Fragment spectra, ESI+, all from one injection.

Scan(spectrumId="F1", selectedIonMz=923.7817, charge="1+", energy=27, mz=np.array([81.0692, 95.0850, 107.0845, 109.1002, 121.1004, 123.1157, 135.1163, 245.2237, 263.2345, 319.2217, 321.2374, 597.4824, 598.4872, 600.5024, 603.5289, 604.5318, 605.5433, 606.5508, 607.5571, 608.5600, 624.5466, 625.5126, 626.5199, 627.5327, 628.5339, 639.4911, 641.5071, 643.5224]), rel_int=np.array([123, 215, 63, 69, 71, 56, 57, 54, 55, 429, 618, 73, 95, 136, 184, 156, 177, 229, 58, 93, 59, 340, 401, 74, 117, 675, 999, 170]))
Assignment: Tentative composition C58H103N2O6+. This ion alone may not settle the call. Elutes at 14.4 min.
Peak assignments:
- m/z 627.5327 C41H71O4+
- m/z 625.5126 C36H69N2O6+
- m/z 605.5433 C34H73N2O6+
- m/z 321.2374 C15H33N2O5+
- m/z 319.2217 C15H31N2O5+
- m/z 263.2345 C18H31O+
- m/z 135.1163 C10H15+
- m/z 123.1157 C9H15+
- m/z 121.1004 C9H13+
- m/z 109.1002 C8H13+
- m/z 107.0845 C8H11+
- m/z 95.0850 C7H11+
- m/z 81.0692 C6H9+

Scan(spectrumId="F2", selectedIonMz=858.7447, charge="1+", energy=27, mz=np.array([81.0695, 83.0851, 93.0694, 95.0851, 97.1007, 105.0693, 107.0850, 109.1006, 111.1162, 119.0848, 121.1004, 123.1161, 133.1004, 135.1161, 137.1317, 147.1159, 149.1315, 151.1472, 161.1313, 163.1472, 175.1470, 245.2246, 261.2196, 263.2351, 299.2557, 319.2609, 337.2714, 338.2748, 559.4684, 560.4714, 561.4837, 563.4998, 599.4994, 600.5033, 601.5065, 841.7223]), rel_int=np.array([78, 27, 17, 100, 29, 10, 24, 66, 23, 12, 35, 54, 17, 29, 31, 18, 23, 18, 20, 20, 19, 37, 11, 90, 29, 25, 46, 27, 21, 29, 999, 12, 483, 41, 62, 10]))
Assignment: Tentative composition C54H98NO6+. Elutes at 14.4 min.

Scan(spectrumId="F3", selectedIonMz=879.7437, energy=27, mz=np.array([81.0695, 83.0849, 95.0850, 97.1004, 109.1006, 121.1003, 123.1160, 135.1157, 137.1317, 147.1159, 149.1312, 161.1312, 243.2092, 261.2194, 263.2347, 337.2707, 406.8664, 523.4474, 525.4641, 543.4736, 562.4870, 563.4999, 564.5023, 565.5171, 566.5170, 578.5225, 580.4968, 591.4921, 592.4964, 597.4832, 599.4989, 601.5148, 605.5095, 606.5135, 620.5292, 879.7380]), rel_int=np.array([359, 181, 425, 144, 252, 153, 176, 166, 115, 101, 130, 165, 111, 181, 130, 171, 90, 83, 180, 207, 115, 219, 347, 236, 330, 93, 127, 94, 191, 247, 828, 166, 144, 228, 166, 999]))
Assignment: Tentative composition C57H99O6+. Elutes at 14.4 min.
Peak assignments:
- m/z 879.7380 C57H99O6+ precursor
- m/z 605.5095 C38H69O5+
- m/z 601.5148 C39H69O4+
- m/z 599.4989 C39H67O4+
- m/z 597.4832 C39H65O4+
- m/z 565.5171 C36H69O4+
- m/z 563.4999 C36H67O4+
- m/z 543.4736 C36H63O3+
- m/z 525.4641 C36H61O2+
- m/z 523.4474 C36H59O2+
- m/z 337.2707 C21H37O3+
- m/z 263.2347 C18H31O+
- m/z 261.2194 C18H29O+
- m/z 243.2092 C18H27+
- m/z 161.1312 C12H17+
- m/z 149.1312 C11H17+
- m/z 147.1159 C11H15+
- m/z 137.1317 C10H17+
- m/z 135.1157 C10H15+
- m/z 123.1160 C9H15+
- m/z 121.1003 C9H13+
- m/z 109.1006 C8H13+
- m/z 97.1004 C7H13+
- m/z 95.0850 C7H11+
- m/z 83.0849 C6H11+
- m/z 81.0695 C6H9+

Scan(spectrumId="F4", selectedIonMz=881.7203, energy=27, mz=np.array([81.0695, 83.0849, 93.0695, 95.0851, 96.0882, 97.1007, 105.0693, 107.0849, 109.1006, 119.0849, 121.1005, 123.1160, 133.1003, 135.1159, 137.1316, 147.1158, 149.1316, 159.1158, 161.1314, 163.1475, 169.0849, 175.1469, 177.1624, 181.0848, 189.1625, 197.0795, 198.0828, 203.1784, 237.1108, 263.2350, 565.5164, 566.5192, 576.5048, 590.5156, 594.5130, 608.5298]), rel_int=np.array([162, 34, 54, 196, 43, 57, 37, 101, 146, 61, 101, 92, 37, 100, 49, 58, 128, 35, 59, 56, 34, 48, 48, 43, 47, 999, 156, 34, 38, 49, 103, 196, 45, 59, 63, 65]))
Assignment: Low-mass fragments fit 163.1475 C12H19+, 161.1314 C12H17+, 149.1316 C11H17+, 147.1158 C11H15+, 135.1159 C10H15+, 123.1160 C9H15+, 121.1005 C9H13+, 119.0849 C9H11+, 109.1006 C8H13+, 107.0849 C8H11+, 97.1007 C7H13+, 95.0851 C7H11+, 93.0695 C7H9+, 81.0695 C6H9+. Formula: undetermined. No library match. Elutes at 14.4 min.

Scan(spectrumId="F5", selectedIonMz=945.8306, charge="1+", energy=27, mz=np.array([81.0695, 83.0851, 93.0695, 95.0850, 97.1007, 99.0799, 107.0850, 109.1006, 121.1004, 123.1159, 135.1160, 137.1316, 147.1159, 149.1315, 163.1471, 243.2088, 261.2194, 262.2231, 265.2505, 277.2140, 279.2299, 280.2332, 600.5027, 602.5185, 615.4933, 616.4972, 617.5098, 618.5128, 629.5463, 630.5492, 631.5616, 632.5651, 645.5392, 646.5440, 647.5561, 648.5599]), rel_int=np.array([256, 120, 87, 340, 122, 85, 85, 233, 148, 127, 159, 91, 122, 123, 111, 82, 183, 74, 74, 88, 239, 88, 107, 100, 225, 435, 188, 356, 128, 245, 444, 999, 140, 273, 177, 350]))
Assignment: The ion is C59H110NO7+. Likely class: Glycerolipids. What was isolated is the M+1 isotope of that ion. Elutes at 14.4 min.

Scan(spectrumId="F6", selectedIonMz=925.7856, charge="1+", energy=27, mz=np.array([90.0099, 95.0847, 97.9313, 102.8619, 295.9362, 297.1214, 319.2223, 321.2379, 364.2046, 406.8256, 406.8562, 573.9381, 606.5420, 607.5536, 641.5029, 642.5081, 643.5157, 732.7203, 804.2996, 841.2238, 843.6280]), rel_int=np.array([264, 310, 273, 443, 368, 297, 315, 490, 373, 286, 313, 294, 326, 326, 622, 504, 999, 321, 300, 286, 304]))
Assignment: Tentative composition C57H106NaO7+. This ion alone may not settle the call. Elutes at 14.4 min.

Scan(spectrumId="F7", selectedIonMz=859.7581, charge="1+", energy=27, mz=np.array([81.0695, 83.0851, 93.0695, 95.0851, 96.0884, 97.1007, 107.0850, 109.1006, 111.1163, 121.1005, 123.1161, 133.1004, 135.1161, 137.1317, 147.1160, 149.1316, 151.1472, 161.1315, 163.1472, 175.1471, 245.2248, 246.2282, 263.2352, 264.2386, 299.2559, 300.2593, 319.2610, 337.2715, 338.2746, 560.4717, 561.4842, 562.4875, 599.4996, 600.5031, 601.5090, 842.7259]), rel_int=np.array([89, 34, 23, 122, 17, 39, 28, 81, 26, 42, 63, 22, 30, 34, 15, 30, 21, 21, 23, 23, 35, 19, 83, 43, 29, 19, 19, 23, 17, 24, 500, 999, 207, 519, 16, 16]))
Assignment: The ion is C54H100NO6+. What was isolated is the M+1 isotope of that ion. Elutes at 14.4 min.

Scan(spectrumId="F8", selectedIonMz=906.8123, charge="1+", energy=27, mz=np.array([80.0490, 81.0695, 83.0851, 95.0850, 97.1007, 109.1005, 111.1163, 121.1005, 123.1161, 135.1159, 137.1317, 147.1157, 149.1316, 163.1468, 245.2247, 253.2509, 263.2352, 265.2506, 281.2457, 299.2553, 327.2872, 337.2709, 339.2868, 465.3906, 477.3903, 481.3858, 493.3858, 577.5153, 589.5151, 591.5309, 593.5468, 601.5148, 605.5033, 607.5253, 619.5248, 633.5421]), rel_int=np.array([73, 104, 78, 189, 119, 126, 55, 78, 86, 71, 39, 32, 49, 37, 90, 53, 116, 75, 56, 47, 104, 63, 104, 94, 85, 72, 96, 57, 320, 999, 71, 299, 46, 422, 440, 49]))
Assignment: Tentative composition C56H108NO7+. Elutes at 14.4 min.
Peak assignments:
- m/z 633.5421 C40H73O5+
- m/z 619.5248 C39H71O5+
- m/z 607.5253 C38H71O5+
- m/z 593.5468 C38H73O4+
- m/z 591.5309 C38H71O4+
- m/z 589.5151 C38H69O4+
- m/z 577.5153 C37H69O4+
- m/z 493.3858 C30H53O5+
- m/z 481.3858 C29H53O5+
- m/z 477.3903 C30H53O4+
- m/z 465.3906 C29H53O4+
- m/z 339.2868 C21H39O3+
- m/z 337.2709 C21H37O3+
- m/z 327.2872 C20H39O3+
- m/z 299.2553 C18H35O3+
- m/z 281.2457 C18H33O2+
- m/z 265.2506 C18H33O+
- m/z 263.2352 C18H31O+
- m/z 253.2509 C17H33O+
- m/z 245.2247 C18H29+
- m/z 149.1316 C11H17+
- m/z 135.1159 C10H15+
- m/z 123.1161 C9H15+
- m/z 121.1005 C9H13+
- m/z 111.1163 C8H15+
- m/z 109.1005 C8H13+
- m/z 97.1007 C7H13+
- m/z 95.0850 C7H11+
- m/z 83.0851 C6H11+
- m/z 81.0695 C6H9+

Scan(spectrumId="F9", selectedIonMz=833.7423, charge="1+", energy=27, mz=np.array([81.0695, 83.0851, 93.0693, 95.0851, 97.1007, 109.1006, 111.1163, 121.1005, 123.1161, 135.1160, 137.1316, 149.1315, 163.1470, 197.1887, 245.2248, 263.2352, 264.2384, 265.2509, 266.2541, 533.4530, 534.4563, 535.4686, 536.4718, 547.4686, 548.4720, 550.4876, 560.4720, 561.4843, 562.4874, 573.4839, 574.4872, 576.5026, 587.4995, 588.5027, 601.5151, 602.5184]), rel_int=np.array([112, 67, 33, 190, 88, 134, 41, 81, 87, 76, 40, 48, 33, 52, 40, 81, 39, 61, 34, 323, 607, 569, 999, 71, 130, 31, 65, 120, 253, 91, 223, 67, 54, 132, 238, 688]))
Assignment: The ion is C52H98NO6+. What was isolated is the M+1 isotope of that ion. Elutes at 14.4 min.

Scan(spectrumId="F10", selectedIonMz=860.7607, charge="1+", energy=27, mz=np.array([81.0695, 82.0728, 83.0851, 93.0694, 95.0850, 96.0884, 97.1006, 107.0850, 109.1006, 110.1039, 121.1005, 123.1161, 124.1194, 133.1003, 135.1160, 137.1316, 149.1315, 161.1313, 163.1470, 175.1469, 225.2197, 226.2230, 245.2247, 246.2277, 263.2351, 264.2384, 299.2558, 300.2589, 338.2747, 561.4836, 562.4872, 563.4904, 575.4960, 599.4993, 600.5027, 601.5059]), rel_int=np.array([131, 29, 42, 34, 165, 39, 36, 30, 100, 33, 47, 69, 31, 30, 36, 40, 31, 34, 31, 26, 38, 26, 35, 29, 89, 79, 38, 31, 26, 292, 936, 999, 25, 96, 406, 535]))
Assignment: The ion is C54H100NO6+. What was isolated is the M+2 isotope of that ion. Elutes at 14.4 min.

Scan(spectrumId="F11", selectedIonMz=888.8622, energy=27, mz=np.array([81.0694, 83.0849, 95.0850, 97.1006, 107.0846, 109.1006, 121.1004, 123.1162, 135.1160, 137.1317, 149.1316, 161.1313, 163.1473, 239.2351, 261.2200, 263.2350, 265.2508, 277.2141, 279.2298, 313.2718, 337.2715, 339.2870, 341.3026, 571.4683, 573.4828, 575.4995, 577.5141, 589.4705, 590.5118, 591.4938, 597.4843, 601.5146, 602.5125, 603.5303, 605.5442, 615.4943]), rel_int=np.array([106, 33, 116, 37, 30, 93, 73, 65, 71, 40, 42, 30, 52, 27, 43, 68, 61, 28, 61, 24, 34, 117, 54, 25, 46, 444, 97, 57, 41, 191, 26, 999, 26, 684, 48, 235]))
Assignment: Low-mass fragments fit 163.1473 C12H19+, 135.1160 C10H15+, 123.1162 C9H15+, 121.1004 C9H13+, 109.1006 C8H13+, 95.0850 C7H11+, 81.0694 C6H9+. Formula: undetermined. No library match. The spectrum may be mixed. Elutes at 14.4 min.

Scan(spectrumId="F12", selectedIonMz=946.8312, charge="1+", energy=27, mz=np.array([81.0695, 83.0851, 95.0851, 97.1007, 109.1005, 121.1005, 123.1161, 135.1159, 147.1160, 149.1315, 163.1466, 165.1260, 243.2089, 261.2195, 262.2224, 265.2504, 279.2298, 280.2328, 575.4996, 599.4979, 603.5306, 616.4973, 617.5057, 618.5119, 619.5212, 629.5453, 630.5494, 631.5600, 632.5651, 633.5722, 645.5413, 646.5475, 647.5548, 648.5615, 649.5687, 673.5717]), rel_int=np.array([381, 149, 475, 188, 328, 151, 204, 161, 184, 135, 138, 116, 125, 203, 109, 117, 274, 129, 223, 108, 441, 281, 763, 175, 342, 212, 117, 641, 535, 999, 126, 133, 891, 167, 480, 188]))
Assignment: Tentative composition C59H110NO7+. What was isolated is the M+2 isotope of that ion. Elutes at 14.4 min.

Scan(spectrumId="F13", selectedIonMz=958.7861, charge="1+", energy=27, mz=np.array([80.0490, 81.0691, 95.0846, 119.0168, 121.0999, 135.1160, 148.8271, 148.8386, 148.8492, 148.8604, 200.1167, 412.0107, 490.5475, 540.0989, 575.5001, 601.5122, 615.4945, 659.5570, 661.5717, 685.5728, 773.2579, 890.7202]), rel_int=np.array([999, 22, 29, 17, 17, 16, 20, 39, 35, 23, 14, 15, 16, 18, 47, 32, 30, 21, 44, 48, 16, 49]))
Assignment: Tentative composition C62H104NO6+. This scan alone may not settle the call. Elutes at 14.4 min.
Peak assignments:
- m/z 890.7202 C57H96NO6+ (C5H8 lost)
- m/z 685.5728 C44H77O5+
- m/z 661.5717 C42H77O5+
- m/z 575.5001 C37H67O4+

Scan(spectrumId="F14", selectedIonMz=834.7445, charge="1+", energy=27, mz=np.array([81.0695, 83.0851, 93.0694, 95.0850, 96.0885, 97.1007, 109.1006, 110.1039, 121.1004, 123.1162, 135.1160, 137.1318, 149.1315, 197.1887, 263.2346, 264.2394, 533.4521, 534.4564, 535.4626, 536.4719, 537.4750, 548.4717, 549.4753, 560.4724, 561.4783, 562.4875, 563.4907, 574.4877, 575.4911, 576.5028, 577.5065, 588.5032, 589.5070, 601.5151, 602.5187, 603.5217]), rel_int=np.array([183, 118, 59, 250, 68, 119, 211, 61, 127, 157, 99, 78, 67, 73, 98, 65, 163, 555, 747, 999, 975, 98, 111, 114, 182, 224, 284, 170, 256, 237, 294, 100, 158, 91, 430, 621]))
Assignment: Low-mass fragments fit 149.1315 C11H17+, 137.1318 C10H17+, 135.1160 C10H15+, 123.1162 C9H15+, 121.1004 C9H13+, 109.1006 C8H13+, 97.1007 C7H13+, 95.0850 C7H11+, 93.0694 C7H9+, 83.0851 C6H11+, 81.0695 C6H9+. Formula: undetermined. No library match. Elutes at 14.5 min.

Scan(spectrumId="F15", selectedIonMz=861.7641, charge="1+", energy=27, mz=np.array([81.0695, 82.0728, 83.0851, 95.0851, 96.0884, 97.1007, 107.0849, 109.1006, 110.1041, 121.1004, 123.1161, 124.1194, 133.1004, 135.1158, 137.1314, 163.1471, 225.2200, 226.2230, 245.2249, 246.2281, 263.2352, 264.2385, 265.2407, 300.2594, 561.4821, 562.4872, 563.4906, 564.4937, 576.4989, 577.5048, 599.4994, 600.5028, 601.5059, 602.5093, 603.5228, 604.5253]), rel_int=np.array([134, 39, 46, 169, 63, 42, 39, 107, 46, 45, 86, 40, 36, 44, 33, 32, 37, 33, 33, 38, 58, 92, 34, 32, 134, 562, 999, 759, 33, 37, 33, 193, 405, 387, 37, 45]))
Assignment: The ion is C53H101N2O6+. This ion alone may not settle the call. Elutes at 14.5 min.
Peak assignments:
- m/z 604.5253 C38H70NO4+
- m/z 602.5093 C38H68NO4+
- m/z 564.4937 C35H66NO4+
- m/z 561.4821 C31H65N2O6+
- m/z 263.2352 C18H31O+
- m/z 135.1158 C10H15+
- m/z 123.1161 C9H15+
- m/z 121.1004 C9H13+
- m/z 109.1006 C8H13+
- m/z 97.1007 C7H13+
- m/z 95.0851 C7H11+
- m/z 83.0851 C6H11+
- m/z 81.0695 C6H9+

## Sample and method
Organism: Helicoverpa armigera
Mass spectrometer: Thermo Fusion Tribrid Orbitrap
Study design: Helicoverpa armigera larvae were fed an artificial diet with or without a recombinant Capsicum annuum protease inhibitor (rCanPI-7). Whole larvae were sampled at early, mid and late response times for lipidomics to study metabolic and lipid adaptation to dietary protease inhibitor stress.
Sample: method: positive mode; material: whole larvae; medium: artificial diet; treatment: artificial diet (control); time: early response (0.5-6 h)
Title: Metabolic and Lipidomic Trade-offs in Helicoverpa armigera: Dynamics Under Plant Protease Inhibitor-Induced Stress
